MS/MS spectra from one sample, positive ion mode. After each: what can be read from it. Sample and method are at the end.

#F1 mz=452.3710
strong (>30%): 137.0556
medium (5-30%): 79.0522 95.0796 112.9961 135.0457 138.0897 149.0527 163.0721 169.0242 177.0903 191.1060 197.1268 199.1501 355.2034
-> Best ion formula, uncertain: C27H50NO4+. Some main peaks are unassigned, so the spectrum may be mixed. Eluted at 7.8 min.

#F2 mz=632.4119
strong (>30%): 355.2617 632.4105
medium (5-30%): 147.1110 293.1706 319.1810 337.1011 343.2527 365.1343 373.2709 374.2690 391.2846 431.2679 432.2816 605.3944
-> Neutral losses: HCN to 605.3944. Fragments with one fitting formula: 147.1110 C6H15N2O2+. No confident formula. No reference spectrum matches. Eluted at 5.1 min.

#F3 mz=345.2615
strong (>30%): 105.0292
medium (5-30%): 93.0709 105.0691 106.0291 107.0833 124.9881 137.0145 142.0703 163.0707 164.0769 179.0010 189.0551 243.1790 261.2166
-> Fragments with one fitting formula: 105.0691 C8H9+. No confident formula. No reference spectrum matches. Eluted at 5.9 min.

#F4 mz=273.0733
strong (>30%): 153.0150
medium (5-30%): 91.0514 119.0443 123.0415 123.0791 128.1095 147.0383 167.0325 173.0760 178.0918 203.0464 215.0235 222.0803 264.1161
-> Best ion formula, uncertain: C15H13O5+. Some main peaks are unassigned, so the spectrum may be mixed. Eluted at 4.8 min.

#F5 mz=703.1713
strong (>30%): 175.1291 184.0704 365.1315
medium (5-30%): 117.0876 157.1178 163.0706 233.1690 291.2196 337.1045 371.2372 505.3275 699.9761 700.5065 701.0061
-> No confident formula. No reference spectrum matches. Eluted at 8.9 min.

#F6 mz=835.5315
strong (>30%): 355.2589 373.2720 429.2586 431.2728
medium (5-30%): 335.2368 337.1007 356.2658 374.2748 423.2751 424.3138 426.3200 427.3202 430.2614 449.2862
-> Best ion formula, uncertain: C48H76NaO10+. This scan alone may not settle the call. Eluted at 5.4 min.
Assigned peaks: 449.2862 C26H41O6+; 373.2720 C24H37O3+; 337.1007 C18H18NaO5+; 335.2368 C17H35O6+

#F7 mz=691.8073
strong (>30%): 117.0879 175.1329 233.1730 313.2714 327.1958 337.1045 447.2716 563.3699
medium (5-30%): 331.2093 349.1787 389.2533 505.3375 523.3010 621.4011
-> No confident formula. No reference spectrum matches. Eluted at 9.9 min.

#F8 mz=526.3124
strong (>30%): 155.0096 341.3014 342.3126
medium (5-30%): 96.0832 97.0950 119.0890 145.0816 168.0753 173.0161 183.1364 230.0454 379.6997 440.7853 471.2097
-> Best ion formula, uncertain: C24H49NO9P+. Eluted at 7.2 min.
Assigned peaks: 341.3014 C21H41O3+; 183.1364 C11H19O2+; 155.0096 C3H8O5P+

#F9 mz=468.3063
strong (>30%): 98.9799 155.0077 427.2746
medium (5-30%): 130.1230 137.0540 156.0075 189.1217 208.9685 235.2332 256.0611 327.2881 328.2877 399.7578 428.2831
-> Best ion formula, uncertain: C22H47NO7P+. Class: Glycerophospholipids. Eluted at 6.9 min.
Assigned peaks: 427.2746 C20H44O7P+ (loss of C2H3N); 155.0077 C3H8O5P+

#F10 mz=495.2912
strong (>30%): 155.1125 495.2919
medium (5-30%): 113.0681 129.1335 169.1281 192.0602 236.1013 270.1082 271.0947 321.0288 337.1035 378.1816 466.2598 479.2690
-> Best ion formula, uncertain: C28H39N4O4+. This scan alone may not settle the call. Eluted at 3.1 min.

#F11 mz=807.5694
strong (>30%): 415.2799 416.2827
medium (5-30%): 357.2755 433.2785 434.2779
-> Best ion formula, uncertain: C48H80NaO8+. This scan alone may not settle the call. Eluted at 5.6 min.
Assigned peaks: 357.2755 C24H37O2+

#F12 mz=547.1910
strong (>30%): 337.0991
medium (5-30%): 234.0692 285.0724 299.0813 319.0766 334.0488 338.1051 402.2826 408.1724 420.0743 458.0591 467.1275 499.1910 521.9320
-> Ranked ion formulas (unconfirmed): C26H31N2O11+ (score 0.08, explains 79%). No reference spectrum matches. Eluted at 1.5 min.

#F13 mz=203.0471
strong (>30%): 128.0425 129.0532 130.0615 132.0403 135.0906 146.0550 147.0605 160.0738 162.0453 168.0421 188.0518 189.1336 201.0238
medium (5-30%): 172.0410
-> No confident formula. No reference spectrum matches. Eluted at 3.2 min.

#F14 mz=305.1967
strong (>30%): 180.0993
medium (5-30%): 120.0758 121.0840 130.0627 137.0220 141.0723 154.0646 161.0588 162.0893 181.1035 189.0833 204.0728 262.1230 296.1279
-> Ranked ion formulas (unconfirmed): C16H25N4O2+ (score 0.10, explains 45%). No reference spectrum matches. Eluted at 4.4 min.

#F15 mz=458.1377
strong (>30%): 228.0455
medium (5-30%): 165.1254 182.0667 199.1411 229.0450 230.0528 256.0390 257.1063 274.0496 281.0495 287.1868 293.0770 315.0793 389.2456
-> Ranked ion formulas (unconfirmed): C22H24N3O6S+ (score 0.18, explains 86%). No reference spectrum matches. Eluted at 4.8 min.

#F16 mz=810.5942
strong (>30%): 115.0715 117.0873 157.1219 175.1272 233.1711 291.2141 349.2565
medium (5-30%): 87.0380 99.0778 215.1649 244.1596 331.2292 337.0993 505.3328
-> Best ion formula, uncertain: C46H85NO8P+. This scan alone may not settle the call. Eluted at 9.7 min.

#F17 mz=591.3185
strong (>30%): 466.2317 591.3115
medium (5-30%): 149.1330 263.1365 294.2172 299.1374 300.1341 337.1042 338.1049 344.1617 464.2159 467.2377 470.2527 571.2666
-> No confident formula. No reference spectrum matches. Eluted at 4.9 min.

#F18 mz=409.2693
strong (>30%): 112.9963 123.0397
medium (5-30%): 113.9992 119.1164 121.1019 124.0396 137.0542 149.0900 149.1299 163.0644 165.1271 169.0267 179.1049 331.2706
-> Fragments with one fitting formula: 149.0900 C5H13N2O3+, 119.1164 C5H15N2O+. Ranked ion formulas (unconfirmed): C22H37N2O5+ (score 0.27, explains 65%). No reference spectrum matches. Eluted at 8.1 min.

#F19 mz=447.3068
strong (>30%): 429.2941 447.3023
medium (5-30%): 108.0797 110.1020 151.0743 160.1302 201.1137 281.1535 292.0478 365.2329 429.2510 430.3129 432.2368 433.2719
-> Neutral losses: H2O to 429.2941. Fragments with one fitting formula: 108.0797 C7H10N+. No confident formula. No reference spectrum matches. Eluted at 7.2 min.

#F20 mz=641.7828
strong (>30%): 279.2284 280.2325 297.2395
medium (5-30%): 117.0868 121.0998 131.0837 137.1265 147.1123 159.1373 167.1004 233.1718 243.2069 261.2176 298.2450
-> Fragments with one fitting formula: 159.1373 C9H19O2+, 131.0837 C10H11+, 121.0998 C9H13+. No confident formula. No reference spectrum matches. Eluted at 8.8 min.

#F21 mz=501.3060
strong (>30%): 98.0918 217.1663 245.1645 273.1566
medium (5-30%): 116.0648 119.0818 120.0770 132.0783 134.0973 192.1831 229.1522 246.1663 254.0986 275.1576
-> No confident formula. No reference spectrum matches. Eluted at 4.4 min.

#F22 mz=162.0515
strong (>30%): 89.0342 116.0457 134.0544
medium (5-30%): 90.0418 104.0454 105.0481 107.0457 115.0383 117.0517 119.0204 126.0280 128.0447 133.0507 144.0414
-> Best ion formula, uncertain: C7H9NNaO2+. May be an in-source fragment. Eluted at 3.0 min.
Assigned peaks: 144.0414 C7H7NNaO+ (loss of H2O); 116.0457 C6H7NNa+ (loss of CH2O2); 115.0383 C6H6NNa+•; 107.0457 C5H8NaO+ (loss of C2HNO); 104.0454 C5H7NNa+ (loss of C2H2O2)

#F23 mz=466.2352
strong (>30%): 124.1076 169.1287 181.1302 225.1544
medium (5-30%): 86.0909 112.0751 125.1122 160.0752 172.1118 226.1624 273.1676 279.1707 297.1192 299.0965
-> Fragments with one fitting formula: 112.0751 C6H10NO+. No confident formula. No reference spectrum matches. Eluted at 4.5 min.

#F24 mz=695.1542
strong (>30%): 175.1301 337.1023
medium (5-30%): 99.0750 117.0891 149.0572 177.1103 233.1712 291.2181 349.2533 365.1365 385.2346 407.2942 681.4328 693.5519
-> Ranked ion formulas (unconfirmed): C29H31N2O18+ (score 0.09, explains 63%). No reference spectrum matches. Eluted at 9.2 min.

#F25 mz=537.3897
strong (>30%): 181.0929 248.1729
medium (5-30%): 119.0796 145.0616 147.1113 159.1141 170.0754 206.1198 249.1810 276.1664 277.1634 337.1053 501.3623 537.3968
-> Neutral losses: 2 H2O to 501.3623. Fragments with one fitting formula: 119.0796 C4H11N2O2+. No confident formula. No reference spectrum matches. Eluted at 4.2 min.

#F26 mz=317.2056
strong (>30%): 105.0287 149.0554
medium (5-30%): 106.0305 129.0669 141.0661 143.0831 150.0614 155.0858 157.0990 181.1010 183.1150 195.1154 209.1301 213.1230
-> No confident formula. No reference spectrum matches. Eluted at 4.9 min.

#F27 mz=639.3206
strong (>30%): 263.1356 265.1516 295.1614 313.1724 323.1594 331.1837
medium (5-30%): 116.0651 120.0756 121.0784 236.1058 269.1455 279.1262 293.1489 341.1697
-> Best ion formula, uncertain: C30H47N4O11+. Eluted at 3.5 min.
Ranked candidates for C30H46N4O11 [M+H]+: CC(C)CC(NC(=O)C(NCC(=O)C(O)C(O)C(O)CO)C(C)O)C(=O)NC(Cc1ccccc1)C(=O)N1CCCC1C(=O)O (in silico): 0.14; none of these: 0.86
Assigned peaks: 341.1697 C21H25O4+; 331.1837 C15H27N2O6+; 323.1594 C21H23O3+; 313.1724 C15H25N2O5+; 295.1614 C15H23N2O4+; 279.1262 C9H19N4O6+; 269.1455 C13H21N2O4+; 265.1516 C14H21N2O3+; 263.1356 C14H19N2O3+; 236.1058 C16H14NO+; 120.0756 C3H10N3O2+

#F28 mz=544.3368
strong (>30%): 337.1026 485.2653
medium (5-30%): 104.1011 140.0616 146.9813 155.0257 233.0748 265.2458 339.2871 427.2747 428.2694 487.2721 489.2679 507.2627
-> Best ion formula, uncertain: C26H52NNaO7P+. This scan alone may not settle the call. Eluted at 6.9 min.

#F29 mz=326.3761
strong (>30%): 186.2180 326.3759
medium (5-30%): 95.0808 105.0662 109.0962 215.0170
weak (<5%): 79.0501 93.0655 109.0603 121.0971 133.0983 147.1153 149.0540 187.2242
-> Best ion formula, uncertain: C22H48N+. Eluted at 7.8 min.

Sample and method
Species: Mus musculus
Acquired on: maXis
Preparation in this study: Feces extracted overnight in 70:30 methanol-water, homogenized; C18 HPLC or UPLC with water-acetonitrile 0.1% formic acid gradient; Bruker maXis qTOF, positive-ion data-dependent MS/MS.
Material: feces
Strain: C57BL/6NHsd
Title: Letrozole Treated Mice Fecal Metabolome
